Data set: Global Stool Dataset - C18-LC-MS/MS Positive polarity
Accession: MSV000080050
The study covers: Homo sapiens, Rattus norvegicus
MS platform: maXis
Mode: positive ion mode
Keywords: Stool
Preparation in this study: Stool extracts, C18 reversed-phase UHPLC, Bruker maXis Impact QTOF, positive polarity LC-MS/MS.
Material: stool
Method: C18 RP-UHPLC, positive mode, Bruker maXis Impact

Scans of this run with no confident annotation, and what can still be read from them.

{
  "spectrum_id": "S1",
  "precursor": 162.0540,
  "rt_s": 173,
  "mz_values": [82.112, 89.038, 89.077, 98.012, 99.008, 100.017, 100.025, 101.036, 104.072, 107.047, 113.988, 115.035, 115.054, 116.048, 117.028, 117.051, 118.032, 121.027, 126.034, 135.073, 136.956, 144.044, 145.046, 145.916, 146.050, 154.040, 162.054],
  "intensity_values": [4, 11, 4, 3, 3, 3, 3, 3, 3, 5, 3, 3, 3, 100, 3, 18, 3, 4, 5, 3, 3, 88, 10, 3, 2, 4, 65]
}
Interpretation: Neutral losses: CH2O2 to 116.048. Low-mass fragments fit 116.048 C8H6N+, 89.038 C7H5+.

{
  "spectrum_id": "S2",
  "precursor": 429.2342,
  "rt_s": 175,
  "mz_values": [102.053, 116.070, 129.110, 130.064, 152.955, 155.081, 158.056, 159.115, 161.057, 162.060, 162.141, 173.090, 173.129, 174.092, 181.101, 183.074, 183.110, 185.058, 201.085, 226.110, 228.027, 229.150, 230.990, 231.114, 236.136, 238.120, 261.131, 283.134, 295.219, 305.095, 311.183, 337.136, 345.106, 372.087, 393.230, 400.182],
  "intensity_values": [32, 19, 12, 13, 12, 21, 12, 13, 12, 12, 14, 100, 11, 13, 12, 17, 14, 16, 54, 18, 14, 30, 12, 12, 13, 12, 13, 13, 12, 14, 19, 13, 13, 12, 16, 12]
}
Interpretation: Best ion formula, uncertain: C19H33N4O7+.

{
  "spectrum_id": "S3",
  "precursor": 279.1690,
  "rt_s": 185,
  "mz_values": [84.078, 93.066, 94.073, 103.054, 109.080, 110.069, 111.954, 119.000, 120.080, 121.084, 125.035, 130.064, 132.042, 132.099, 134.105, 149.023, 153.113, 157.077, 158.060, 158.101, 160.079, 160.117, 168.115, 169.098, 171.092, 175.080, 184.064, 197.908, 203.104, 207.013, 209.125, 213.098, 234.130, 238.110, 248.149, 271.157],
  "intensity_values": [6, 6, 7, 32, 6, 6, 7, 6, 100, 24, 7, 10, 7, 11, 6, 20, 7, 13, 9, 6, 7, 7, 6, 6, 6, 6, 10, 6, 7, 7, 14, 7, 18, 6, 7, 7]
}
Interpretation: Ion C15H23N2O3+, likely [M+H]+ of C15H22N2O3; structure open. A better scan would help confirm this. Estimated probability 0.77.
Peak assignments: 149.023 C8H5O3+ | 130.064 C9H8N+ | 120.080 C8H10N+ | 103.054 C8H7+ | 93.066 C2H9N2O2+

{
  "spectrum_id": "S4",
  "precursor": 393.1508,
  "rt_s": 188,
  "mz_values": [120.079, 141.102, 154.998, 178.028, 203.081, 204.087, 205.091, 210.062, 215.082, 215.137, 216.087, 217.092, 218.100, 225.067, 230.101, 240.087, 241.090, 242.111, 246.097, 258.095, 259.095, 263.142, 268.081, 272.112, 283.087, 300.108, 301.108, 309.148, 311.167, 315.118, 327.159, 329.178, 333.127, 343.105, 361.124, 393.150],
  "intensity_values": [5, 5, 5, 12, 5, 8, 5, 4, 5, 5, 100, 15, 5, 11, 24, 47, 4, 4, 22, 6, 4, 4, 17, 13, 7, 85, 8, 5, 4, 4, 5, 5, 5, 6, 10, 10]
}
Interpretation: [M+H]+ of C16H20N6O6; best candidate, uncertain: COC(=O)NC(C(=O)OC)C(O)Cc1c(C)nc2n(C)c3nc[nH]c3c(=O)n12. Estimated probability 0.63.
Peak assignments: 393.150 precursor | 361.124 C15H17N6O5+ loss of CH4O | 300.108 C14H14N5O3+ loss of C2H7NO3 | 258.095 C11H16NO6+ | 240.087 C12H10N5O+ | 230.101 C10H16NO5+ | 218.100 C9H16NO5+ | 216.087 C10H10N5O+ | 205.091 C6H13N4O4+ | 204.087 C9H10N5O+ | 203.081 C11H11N2O2+ | 141.102 C7H13N2O+
Ranked candidates for C16H20N6O6 [M+H]+: COC(=O)NC(C(=O)OC)C(O)Cc1c(C)nc2n(C)c3nc[nH]c3c(=O)n12 (63%) | COC(=O)NC(CC(O)c1c(C)nc2n(C)c3nc[nH]c3c(=O)n12)C(=O)OC (in silico) (3%) | none of these (34%)

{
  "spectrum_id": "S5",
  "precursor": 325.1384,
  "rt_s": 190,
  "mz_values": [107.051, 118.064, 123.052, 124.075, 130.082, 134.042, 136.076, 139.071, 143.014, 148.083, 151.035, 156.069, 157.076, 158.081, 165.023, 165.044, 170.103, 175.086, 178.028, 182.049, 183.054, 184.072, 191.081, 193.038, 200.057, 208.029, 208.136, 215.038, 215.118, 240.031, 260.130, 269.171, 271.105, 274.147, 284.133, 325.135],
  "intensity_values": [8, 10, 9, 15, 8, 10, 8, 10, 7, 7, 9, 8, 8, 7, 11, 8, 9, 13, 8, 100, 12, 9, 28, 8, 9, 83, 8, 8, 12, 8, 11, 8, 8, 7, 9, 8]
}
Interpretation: Low-mass fragments fit 170.103 C6H12N5O+, 157.076 C10H9N2+, 124.075 C7H10NO+, 118.064 C8H8N+.

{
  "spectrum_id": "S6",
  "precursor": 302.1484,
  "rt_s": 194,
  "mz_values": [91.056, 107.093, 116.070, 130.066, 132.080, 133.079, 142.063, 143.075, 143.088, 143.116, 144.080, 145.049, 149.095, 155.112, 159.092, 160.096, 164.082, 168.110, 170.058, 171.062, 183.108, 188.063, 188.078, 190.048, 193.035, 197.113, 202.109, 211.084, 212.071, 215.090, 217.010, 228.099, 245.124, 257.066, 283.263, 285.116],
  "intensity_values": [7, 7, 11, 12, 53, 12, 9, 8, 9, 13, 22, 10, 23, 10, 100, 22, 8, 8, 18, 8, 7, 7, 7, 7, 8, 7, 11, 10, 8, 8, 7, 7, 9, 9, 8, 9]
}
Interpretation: [M+H]+ of C16H19N3O3; a weak lead is trp-pro, NC(Cc1c[nH]c2ccccc12)C(=O)N1CCCC1C(=O)O or something close to it. A better scan would help confirm this. Estimated probability 0.70.
Peak assignments: 202.109 C12H14N2O+• | 164.082 C8H10N3O+ | 159.092 C10H11N2+ | 149.095 C10H13O+ | 144.080 C10H10N+ | 132.080 C9H10N+ | 116.070 C5H10NO2+
Ranked candidates for C16H19N3O3 [M+H]+: trp-pro, NC(Cc1c[nH]c2ccccc12)C(=O)N1CCCC1C(=O)O (46%) | none of these (54%)

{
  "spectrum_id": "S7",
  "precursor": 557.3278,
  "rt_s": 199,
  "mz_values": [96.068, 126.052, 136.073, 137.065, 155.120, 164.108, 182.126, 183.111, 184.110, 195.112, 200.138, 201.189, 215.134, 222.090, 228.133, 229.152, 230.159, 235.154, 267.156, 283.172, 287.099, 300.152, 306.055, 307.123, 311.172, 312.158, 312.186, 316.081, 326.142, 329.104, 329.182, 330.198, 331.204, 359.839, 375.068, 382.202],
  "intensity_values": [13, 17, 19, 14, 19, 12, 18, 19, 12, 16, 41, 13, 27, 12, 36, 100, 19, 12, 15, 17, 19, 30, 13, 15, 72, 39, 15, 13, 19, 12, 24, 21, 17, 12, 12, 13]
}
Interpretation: Best ion formula, uncertain: C25H45N6O8+. A better scan would help confirm this. Estimated probability 0.74.
Peak assignments: 330.198 C10H28N5O7+ | 329.182 C16H27NO6+• | 312.186 C10H26N5O6+ | 311.172 C16H25NO5+• | 307.123 C10H19N4O7+ | 267.156 C11H19N6O2+ | 230.159 C9H20N5O2+ | 228.133 C10H18N3O3+ | 222.090 C15H12NO+ | 200.138 C9H18N3O2+ | 195.112 C10H15N2O2+ | 183.111 C9H15N2O2+ | 182.126 C7H14N6+•

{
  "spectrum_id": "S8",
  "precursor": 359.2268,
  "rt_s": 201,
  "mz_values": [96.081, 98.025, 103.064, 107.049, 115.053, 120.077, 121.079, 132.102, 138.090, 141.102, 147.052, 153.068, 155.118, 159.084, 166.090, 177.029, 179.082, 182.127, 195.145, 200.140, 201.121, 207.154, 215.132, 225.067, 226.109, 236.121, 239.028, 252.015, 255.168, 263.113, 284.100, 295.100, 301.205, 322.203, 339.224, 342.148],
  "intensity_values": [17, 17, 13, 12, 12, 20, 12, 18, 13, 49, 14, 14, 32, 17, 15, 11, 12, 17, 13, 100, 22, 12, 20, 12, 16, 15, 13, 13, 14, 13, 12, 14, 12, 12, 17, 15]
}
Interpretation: Low-mass fragments fit 141.102 C7H13N2O+, 132.102 C6H14NO2+, 115.053 C9H7+, 107.049 C7H7O+.

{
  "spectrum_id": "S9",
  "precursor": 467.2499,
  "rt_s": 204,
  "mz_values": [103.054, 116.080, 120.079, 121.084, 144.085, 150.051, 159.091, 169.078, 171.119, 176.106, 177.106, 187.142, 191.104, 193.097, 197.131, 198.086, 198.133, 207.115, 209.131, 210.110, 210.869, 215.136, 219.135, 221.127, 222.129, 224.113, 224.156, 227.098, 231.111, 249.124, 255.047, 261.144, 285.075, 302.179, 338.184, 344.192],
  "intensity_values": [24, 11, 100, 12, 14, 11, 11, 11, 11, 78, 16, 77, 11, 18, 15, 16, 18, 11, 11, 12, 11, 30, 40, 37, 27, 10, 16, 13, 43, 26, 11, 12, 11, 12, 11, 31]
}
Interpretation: Ion C22H35N4O7+, likely [M+H]+ of C22H34N4O7; structure open. Likely class: Polypeptides. A better scan would help confirm this. Estimated probability 0.88.
Peak assignments: 344.192 C16H28N2O6+• | 338.184 C20H24N3O2+ | 261.144 C11H21N2O5+ | 255.047 C9H9N3O6+• | 249.124 C16H15N3+• | 231.111 C13H15N2O2+ | 227.098 C5H15N4O6+ | 224.156 C17H20+• | 221.127 C12H17N2O2+ | 219.135 C12H17N3O+• | 209.131 C16H17+ | 198.086 C8H12N3O3+ | 197.131 C15H17+ | 193.097 C10H13N2O2+ | 191.104 C10H13N3O+• | 187.142 C9H19N2O2+ | 176.106 C11H14NO+ | 159.091 C10H11N2+ | 150.051 C3H8N3O4+ | 120.079 C8H10N+ | 103.054 C8H7+
Ranked candidates for C22H34N4O7 [M+H]+: CC(C)CC(NC(=O)C(NC(=O)C(N)Cc1ccccc1)C(C)O)C(=O)NC(CO)C(=O)O (in silico) (13%) | CCC(C)C(NC(=O)C(NC(=O)C(N)Cc1ccccc1)C(C)O)C(=O)NC(CO)C(=O)O (in silico) (5%) | none of these (82%)

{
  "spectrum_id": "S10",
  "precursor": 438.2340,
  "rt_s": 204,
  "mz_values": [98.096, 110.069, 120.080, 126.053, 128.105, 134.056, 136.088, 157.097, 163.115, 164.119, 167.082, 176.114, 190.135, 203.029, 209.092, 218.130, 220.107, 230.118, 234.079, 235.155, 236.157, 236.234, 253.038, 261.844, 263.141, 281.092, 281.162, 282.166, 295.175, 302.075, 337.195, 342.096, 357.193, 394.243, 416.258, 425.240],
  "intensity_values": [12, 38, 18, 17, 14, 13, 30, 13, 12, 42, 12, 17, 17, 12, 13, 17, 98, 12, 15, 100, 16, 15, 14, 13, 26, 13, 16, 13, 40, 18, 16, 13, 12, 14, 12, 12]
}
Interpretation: Neutral losses: CO2 to 394.243. Low-mass fragments fit 157.097 C7H13N2O2+, 120.080 C8H10N+, 98.096 C6H12N+. Possible markers: 120.080 (phenylalanine immonium).

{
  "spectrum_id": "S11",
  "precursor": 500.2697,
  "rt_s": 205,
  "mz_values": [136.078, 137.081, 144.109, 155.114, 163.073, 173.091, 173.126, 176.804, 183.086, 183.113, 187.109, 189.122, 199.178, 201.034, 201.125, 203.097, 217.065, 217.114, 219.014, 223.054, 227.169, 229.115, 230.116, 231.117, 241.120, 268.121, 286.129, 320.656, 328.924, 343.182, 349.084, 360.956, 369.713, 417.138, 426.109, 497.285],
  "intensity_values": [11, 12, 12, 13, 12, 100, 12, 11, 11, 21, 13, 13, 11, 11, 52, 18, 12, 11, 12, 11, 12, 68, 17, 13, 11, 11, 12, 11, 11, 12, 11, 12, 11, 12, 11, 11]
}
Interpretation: Ion C22H38N5O8+, likely [M+H]+ of C22H37N5O8; structure open. A better scan would help confirm this. Estimated probability 0.77.
Peak assignments: 343.182 C11H27N4O8+ | 241.120 C14H15N3O+• | 229.115 C8H15N5O3+• | 217.065 C4H13N2O8+ | 201.125 C12H15N3+• | 201.034 C3H9N2O8+ | 189.122 C8H17N2O3+ | 187.109 C11H13N3+• | 173.091 C7H13N2O3+ | 163.073 C8H9N3O+• | 137.081 C6H9N4+

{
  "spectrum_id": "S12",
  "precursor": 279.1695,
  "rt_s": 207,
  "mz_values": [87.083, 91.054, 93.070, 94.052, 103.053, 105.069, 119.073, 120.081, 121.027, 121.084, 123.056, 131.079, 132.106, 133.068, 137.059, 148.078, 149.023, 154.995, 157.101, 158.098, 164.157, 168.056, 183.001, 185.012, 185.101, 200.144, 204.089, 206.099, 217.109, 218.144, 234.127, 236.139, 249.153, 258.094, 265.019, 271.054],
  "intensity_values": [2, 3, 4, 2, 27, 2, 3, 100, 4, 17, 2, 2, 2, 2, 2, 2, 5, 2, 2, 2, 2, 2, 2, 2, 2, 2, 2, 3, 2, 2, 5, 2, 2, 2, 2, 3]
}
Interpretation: [M+H]+ of C15H22N2O3; a weak lead is 2-[[(2S)-2-amino-3-phenylpropanoyl]amino]hexanoic acid, CCCCC(NC(=O)C(N)Cc1ccccc1)C(=O)O or something close to it. Estimated probability 0.52.
Peak assignments: 149.023 C8H5O3+ | 120.081 C8H10N+ | 103.053 C8H7+ | 93.070 C7H9+

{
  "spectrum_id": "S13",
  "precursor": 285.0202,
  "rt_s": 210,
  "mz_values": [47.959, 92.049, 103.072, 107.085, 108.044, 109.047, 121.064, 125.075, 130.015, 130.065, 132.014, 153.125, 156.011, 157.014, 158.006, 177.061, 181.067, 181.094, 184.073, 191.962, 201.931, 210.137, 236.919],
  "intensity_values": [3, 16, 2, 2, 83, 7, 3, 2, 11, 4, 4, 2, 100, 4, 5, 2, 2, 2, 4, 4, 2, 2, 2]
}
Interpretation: Likely Sulfachloropyridazine, Nc1ccc(S(=O)(=O)Nc2ccc(Cl)nn2)cc1 (C10H9ClN4O2S, [M+H]+). Estimated probability 0.88.
Peak assignments: 156.011 C6H6NO2S+ from *S(=O)(=O)c1ccc(N)cc1 | 130.015 C4H5ClN3+ from *Nc1ccc(Cl)nn1 | 108.044 C6H6NO+ | 92.049 C6H6N+ from *c1ccc(N)cc1
Ranked candidates for C10H9ClN4O2S [M+H]+: Sulfachloropyridazine, Nc1ccc(S(=O)(=O)Nc2ccc(Cl)nn2)cc1 (88%) | Sulfaclozine, Nc1ccc(S(=O)(=O)Nc2cncc(Cl)n2)cc1 (4%) | none of these (8%)

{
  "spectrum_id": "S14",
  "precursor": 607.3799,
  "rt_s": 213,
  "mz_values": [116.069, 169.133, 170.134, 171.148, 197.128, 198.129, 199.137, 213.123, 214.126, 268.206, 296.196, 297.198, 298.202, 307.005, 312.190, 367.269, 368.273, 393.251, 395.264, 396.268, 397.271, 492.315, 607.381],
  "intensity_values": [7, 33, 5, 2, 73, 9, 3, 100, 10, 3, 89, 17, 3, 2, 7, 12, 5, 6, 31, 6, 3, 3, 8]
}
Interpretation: [M+H]+ of C30H50N6O7; a weak lead is CC(C)C(NC(=O)C1CCCN1)C(=O)NC(C(=O)NC(C(=O)N1CCCC1C(=O)N1CCCC1C(=O)O)C(C)C)C(C)C or something close to it. Estimated probability 0.64.
Peak assignments: 607.381 precursor | 395.264 C20H35N4O4+ | 367.269 C19H35N4O3+ | 312.190 C15H26N3O4+ | 296.196 C15H26N3O3+ | 213.123 C10H17N2O3+ | 197.128 C10H17N2O2+ | 169.133 C9H17N2O+
Ranked candidates for C30H50N6O7 [M+H]+: CC(C)C(NC(=O)C1CCCN1)C(=O)NC(C(=O)NC(C(=O)N1CCCC1C(=O)N1CCCC1C(=O)O)C(C)C)C(C)C (64%) | CC(C)C(N)C(=O)N1CCCC1C(=O)NC(C(=O)NC(C(=O)N1CCCC1C(=O)N1CCCC1C(=O)O)C(C)C)C(C)C (in silico) (4%) | none of these (32%)

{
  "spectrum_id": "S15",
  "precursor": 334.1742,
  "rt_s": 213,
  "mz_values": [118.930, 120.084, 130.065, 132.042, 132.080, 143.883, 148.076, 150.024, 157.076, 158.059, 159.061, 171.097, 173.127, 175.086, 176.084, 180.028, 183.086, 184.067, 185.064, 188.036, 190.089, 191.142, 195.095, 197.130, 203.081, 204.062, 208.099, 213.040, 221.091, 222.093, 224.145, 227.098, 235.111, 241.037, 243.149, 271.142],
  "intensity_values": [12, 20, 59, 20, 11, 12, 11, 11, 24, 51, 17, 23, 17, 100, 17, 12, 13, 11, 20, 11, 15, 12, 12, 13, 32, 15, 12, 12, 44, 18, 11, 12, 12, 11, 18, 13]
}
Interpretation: Low-mass fragments fit 157.076 C10H9N2+, 132.080 C9H10N+, 130.065 C9H8N+. Possible markers: 130.065 (indole methylene).

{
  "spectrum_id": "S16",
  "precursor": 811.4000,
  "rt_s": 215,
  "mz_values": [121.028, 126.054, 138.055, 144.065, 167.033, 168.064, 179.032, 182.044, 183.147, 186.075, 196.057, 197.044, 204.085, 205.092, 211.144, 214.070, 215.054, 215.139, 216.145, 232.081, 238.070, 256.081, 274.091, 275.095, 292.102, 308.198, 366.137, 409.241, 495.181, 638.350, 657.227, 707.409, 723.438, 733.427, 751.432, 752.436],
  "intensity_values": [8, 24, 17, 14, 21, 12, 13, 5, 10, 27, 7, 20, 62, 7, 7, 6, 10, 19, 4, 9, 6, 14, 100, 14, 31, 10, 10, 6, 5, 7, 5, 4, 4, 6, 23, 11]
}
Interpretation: Low-mass fragments fit 144.065 C6H10NO3+, 138.055 C7H8NO2+, 126.054 C6H8NO2+.
